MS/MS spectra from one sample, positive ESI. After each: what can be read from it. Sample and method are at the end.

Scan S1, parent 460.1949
125.0586;4|135.0569;6 "C7H7N2O+"|136.0669;6|155.0810;4 "C7H11N2O2+"|165.0759;4 "C6H13O5+"|171.8384;4|179.0776;4 "C4H11N4O4+"|180.0882;19|194.1174;5 "C11H16NO2+"|201.1288;5 "C14H17O+"|205.1070;4 "C9H17O5+"|313.1428;100|314.1422;17 "C19H16N5+ (loss of CH10N2O6)"|331.1540;11|348.0768;5|356.8569;5|403.0705;6|440.2728;4|456.0041;5|457.6744;4|458.4970;4|460.1923;32 "C20H26N7O6+ precursor".
-> Tentatively 5-methyltetrahydrofolic acid, CN1c2c(nc(N)[nH]c2=O)NCC1CNc1ccc(C(=O)NC(CCC(=O)O)C(=O)O)cc1 (C20H25N7O6, [M+H]+). Elutes at 185 s.
Possible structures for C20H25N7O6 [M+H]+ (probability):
5-methyltetrahydrofolic acid, CN1c2c(nc(N)[nH]c2=O)NCC1CNc1ccc(C(=O)NC(CCC(=O)O)C(=O)O)cc1, p=58%
Nc1nc2c(c(=O)[nH]1)NC(CCNc1ccc(C(=O)NC(CCC(=O)O)C(=O)O)cc1)CN2, p=10%
not listed, p=32%

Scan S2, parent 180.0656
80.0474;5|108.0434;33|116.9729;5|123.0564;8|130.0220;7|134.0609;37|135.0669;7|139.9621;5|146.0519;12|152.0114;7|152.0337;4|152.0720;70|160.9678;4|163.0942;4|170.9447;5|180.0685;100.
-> Precursor loses CO to 152.0720, CH2O2 to 134.0609. Candidate ion formulas, none certain: C9H10NO3+ (50% of fragment height). Top candidate: [M+H]+ of C9H9NO3. Under C9H10NO3+: fragments: 152.0720 C8H10NO2+, 152.0337 C7H6NO3+, 134.0609 C8H8NO+, 108.0434 C6H6NO+. Elutes at 178 s.

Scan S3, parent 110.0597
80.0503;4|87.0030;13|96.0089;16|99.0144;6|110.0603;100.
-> Ion formula probably C6H8NO+. Elutes at 188 s.

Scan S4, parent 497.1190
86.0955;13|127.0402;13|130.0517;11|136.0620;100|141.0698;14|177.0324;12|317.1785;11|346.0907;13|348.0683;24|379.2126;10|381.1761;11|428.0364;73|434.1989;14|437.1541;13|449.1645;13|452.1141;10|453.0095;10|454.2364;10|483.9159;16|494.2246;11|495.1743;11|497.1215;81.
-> Ion formula probably C18H22N6O9P+. Elutes at 190 s.

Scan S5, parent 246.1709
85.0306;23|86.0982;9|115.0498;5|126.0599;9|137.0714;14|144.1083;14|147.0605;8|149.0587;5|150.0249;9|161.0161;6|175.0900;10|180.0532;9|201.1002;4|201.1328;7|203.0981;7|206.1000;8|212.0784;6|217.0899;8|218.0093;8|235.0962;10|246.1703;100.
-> Ion formula probably C12H24NO4+. A better scan would help confirm this. Elutes at 191 s.

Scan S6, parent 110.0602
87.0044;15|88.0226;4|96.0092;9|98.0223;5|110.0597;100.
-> Ion formula probably C6H8NO+. A better scan would help confirm this. Elutes at 189 s.

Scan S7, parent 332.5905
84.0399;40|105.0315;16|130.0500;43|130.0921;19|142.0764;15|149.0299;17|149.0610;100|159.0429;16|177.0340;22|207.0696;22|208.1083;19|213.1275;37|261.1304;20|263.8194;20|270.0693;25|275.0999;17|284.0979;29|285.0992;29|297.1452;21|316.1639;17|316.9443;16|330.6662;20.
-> Fragments with one fitting formula: 130.0500 C5H8NO3+. Elutes at 182 s.

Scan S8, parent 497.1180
130.0499;10 "C5H8NO3+"|136.0624;100 "C5H6N5+"|142.0696;5|142.0838;5|175.0542;7|177.0320;13|177.0800;5|184.0966;7|230.1384;5|231.0455;6|261.1274;14|284.1038;6|308.0871;5|348.0701;31|349.0738;5|428.0362;66|429.0402;5|437.1579;22|438.1771;6|460.0986;5|464.1249;13|497.1152;100 "C18H22N6O9P+ precursor".
-> Ion formula probably C18H22N6O9P+. A better scan would help confirm this. Elutes at 189 s.
Possible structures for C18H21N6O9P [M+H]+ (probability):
2-Amino-3-hydroxy-4-methylbenzoyl-AMP, Cc1ccc(C(=O)OP(=O)(O)OCC2OC(n3cnc4c(N)ncnc43)C(O)C2O)c(N)c1O, p=27%
Cc1ncc(COP(=O)(O)OC2C(CO)OC(n3cnc4c(N)ncnc43)C2O)c(C=O)c1O, p=3%
not listed, p=70%

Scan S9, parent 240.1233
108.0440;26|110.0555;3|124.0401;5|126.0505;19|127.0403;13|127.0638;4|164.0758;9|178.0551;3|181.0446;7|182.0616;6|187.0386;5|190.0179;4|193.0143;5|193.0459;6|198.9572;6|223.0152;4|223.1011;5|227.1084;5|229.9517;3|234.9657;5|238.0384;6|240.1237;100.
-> Ion formula probably C12H18NO4+. Elutes at 192 s.

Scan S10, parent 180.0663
78.0286;4|106.0623;5|108.0442;52 "C6H6NO+ (loss of C3H4O2)"|109.0508;4|122.0496;4|124.0773;4|134.0613;22 "C8H8NO+ (loss of CH2O2)"|134.0984;2|135.0400;5|135.0652;7|146.0210;7|150.0172;4|152.0715;100 "C8H10NO2+ (loss of CO)"|153.0139;5|153.0766;9|157.0370;5|157.9803;5|160.0472;6|162.0129;5|162.0911;3|175.0375;3|180.0669;65 "C9H10NO3+ precursor".
-> Ion formula C9H10NO3+; adduct and structure open. A better scan would help confirm this. Elutes at 179 s.

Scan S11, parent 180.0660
82.0573;6|102.0489;5|105.0585;7|106.0643;8 "C7H8N+ (loss of C2H2O3)"|108.0432;65|109.0469;5|121.0465;6|124.0432;8|124.0824;10|134.0604;42 "C8H8NO+ (loss of CH2O2)"|135.0687;4|140.0751;8|144.0468;8|150.0522;6|152.0464;5|152.0706;100 "C8H10NO2+ (loss of CO)"|152.1608;3|157.9761;12|180.0663;93 "C9H10NO3+ precursor".
-> Ion formula C9H10NO3+; adduct and structure open. A better scan would help confirm this. Elutes at 181 s.

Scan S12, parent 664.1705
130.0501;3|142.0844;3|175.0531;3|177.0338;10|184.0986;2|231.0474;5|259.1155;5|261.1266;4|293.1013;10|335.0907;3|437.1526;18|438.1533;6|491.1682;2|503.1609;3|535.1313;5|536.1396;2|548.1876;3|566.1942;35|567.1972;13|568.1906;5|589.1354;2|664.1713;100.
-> Precursor loses H3PO4 to 566.1942, C5H7NO3 to 535.1313. Fragments with one fitting formula: 130.0501 C5H8NO3+. Elutes at 181 s.

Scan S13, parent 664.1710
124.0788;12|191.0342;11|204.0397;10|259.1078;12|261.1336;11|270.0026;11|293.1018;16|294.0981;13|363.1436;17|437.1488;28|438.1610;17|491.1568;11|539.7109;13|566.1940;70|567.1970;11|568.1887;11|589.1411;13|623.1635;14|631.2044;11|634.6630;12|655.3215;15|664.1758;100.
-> Precursor loses C2H5NO2 to 589.1411, H3PO4 to 566.1940. Elutes at 183 s.

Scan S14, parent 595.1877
127.0385;27 "C6H7O3+"|136.0611;18|137.0594;11 "C8H9O2+"|145.0593;9|165.0548;22 "C9H9O3+"|177.0577;9|183.0697;8|207.0665;12 "C11H11O4+"|211.0679;7|223.0647;14|234.9991;9|235.0614;17 "C12H11O5+"|241.0717;26 "C11H13O6+"|243.0886;11 "C11H15O6+"|253.0712;27 "C12H13O6+"|271.0832;100 "C12H15O7+"|272.0884;14|298.0923;15|349.0913;10|349.1598;8|536.7958;8|575.7156;8.
-> Ion formula probably C24H35O17+. Elutes at 186 s.

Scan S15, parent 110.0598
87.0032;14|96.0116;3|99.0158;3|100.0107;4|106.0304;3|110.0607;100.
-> Ion formula probably C6H8NO+. Elutes at 191 s.

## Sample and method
Species: Mus musculus
Mass spectrometer: Bruker impact HD (Q-TOF)
Preparation in this study: Untargeted LC-MS/MS on a Bruker impact HD Q-TOF of extracts from maternal and fetal tissues, serum, urine, feces and cecal content.
Time: embryonic day 17.5
Material: maternal liver
Title: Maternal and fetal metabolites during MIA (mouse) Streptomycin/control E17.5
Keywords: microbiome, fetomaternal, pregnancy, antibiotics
